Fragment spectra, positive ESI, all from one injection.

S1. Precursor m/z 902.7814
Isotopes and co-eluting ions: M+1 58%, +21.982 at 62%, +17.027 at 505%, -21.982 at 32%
**big peaks (20-100%)** 81.070 [C6H9+] 95.085 [C7H11+] 109.101 [C8H13+] 135.116 [C10H15+] 261.220 [C18H29O+] 279.230 [C18H31O2+] 587.499 [C38H67O4+] 589.516 [C38H69O4+] 605.509 [C38H69O5+] 615.494 [C39H67O5+]
**mid-size peaks (5-20%)** 83.085 [C6H11+] 121.100 [C9H13+] 123.116 [C9H15+] 147.116 [C11H15+] 149.132 [C11H17+] 263.235 [C18H31O+] 599.497 [C39H67O4+] 601.515 [C39H69O4+] 603.493 [C38H67O5+] 617.509 [C39H69O5+] 621.472 [C37H65O7+] 622.476
ID: Tentative composition C56H104NO7+. It comes off at 14.1 min. Collision energy 27.

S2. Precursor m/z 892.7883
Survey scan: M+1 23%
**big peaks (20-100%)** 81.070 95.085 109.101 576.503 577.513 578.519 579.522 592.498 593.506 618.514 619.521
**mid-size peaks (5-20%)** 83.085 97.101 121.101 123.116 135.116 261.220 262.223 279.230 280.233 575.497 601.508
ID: Composition C55H104NO7+; not identified further. Likely class: Glycerolipids. What was isolated is the M+2 isotope of that ion. Estimated probability 0.92. It comes off at 14.1 min. Collision energy 27.

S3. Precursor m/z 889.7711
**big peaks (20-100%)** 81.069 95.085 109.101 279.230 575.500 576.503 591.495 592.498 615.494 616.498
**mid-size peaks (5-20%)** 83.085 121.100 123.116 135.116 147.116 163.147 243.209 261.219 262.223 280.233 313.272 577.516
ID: Tentative composition C55H102NO7+. It comes off at 14.1 min. Collision energy 27.

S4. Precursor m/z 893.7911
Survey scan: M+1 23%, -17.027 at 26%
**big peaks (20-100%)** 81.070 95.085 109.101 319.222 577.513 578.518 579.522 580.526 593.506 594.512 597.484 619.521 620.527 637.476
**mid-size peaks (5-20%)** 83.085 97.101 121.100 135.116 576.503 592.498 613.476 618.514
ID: Composition C55H106NO7+; not identified further. Likely class: Glycerolipids. What was isolated is the M+1 isotope of that ion. Estimated probability 0.93. It comes off at 14.1 min. Collision energy 27.

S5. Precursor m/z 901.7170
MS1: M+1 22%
**big peaks (20-100%)** 901.710 [C57H98NaO6+ precursor]
**mid-size peaks (5-20%)** 599.492 [C37H68NaO4+] 620.470 621.473
**small peaks (0-5%)** 81.069 [C6H9+] 95.085 [C7H11+] 109.100 [C8H13+] 135.116 [C10H15+] 406.748 406.816 597.483 598.487 600.503 601.507 [C37H70NaO4+] 602.519 604.533 607.384 617.502 [C37H70NaO5+] 619.467 619.517 [C37H72NaO5+] 622.485 623.488
ID: Tentative composition C57H98NaO6+. This ion alone may not settle the call. Estimated probability 0.56. It comes off at 14.1 min. Collision energy 27.

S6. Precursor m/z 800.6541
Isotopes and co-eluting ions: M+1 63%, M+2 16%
**big peaks (20-100%)** 184.072 [C5H15NO4P+]
**small peaks (0-5%)** 86.096
ID: Likely the lipid PC O-38:2 (C46H90NO7P, [M+H]+). Estimated probability 0.89. It comes off at 14.1 min. Collision energy 27.

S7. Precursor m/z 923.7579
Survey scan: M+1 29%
**big peaks (20-100%)** 923.755 [C57H104NaO7+ precursor]
**mid-size peaks (5-20%)** 641.503
**small peaks (0-5%)** 95.085 [C7H11+] 319.222 320.226 321.239 322.242 603.529 604.532 605.539 625.508 [C39H70NaO4+] 638.480 639.490 [C39H68NaO5+] 640.496 642.511 643.515
ID: Tentative composition C57H104NaO7+. It comes off at 14.2 min. Collision energy 27.

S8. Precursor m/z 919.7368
**big peaks (20-100%)** 603.528 604.533 605.540 [C37H74NaO4+] 606.546 618.513 619.523 620.528 919.730 [C57H100NaO7+ precursor]
**mid-size peaks (5-20%)** 81.069 [C6H9+] 95.085 [C7H11+] 97.101 [C7H13+] 109.101 [C8H13+] 121.100 [C9H13+] 265.251 279.230 319.222 602.517 617.508 621.535 622.540 637.476 639.492
ID: Tentative composition C57H100NaO7+. The spectrum may be mixed. It comes off at 14.2 min. Collision energy 27.

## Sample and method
Source: Helicoverpa armigera
Mass spectrometer: Thermo Fusion Tribrid Orbitrap
Medium: artificial diet
Method: positive mode
Treatment: artificial diet (control)
Material: whole larvae
Time: mid response (12-24 h)
This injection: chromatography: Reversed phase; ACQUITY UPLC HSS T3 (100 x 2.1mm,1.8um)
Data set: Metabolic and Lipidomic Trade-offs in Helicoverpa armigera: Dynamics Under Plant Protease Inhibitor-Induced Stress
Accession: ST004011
